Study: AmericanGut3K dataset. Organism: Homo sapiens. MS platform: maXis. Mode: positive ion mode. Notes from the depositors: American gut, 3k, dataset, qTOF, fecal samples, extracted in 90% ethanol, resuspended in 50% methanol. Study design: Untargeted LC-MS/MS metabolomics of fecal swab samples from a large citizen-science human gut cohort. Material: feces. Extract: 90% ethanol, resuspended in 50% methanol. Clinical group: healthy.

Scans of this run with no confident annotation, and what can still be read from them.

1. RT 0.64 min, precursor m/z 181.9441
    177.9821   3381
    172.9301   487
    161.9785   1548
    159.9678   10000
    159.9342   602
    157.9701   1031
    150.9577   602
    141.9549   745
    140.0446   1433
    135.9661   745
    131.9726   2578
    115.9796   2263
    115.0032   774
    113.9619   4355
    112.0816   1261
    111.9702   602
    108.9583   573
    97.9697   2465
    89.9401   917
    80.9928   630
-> Likely inorganic or metal-containing ion. (p = 0.80)

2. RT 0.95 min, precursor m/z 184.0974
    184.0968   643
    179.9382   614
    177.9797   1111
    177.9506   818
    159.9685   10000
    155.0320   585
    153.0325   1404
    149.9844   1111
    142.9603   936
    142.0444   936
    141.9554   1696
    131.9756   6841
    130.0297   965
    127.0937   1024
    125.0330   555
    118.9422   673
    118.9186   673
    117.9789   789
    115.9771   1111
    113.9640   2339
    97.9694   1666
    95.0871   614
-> Ion formula probably C9H14NO3+. May be an in-source fragment. Some main peaks are unassigned, so the spectrum may be mixed.

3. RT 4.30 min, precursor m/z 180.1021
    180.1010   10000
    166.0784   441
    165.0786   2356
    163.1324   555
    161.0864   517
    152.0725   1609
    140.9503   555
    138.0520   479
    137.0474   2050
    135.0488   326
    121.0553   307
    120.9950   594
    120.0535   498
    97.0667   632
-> Likely formula C10H13NO2 ([M+H]+, ion C10H14NO2+).

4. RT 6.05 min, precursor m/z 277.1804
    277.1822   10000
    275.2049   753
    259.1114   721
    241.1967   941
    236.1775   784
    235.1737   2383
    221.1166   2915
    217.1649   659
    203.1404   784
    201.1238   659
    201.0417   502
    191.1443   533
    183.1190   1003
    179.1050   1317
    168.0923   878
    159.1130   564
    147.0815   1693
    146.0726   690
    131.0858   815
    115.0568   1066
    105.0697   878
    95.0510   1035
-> Low-mass fragments fit 131.0858 C10H11+, 105.0697 C8H9+. Formula: undetermined. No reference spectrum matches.

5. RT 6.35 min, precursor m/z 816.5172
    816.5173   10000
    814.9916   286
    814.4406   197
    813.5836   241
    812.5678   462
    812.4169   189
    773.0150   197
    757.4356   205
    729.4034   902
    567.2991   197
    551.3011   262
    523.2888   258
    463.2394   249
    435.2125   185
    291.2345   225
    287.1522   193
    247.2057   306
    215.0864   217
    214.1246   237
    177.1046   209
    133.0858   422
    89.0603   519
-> Low-mass fragments fit 89.0603 C4H9O2+. Formula: undetermined. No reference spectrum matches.

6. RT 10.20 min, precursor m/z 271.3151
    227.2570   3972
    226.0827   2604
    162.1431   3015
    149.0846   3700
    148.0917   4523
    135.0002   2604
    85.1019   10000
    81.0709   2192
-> Formula: undetermined. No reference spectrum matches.
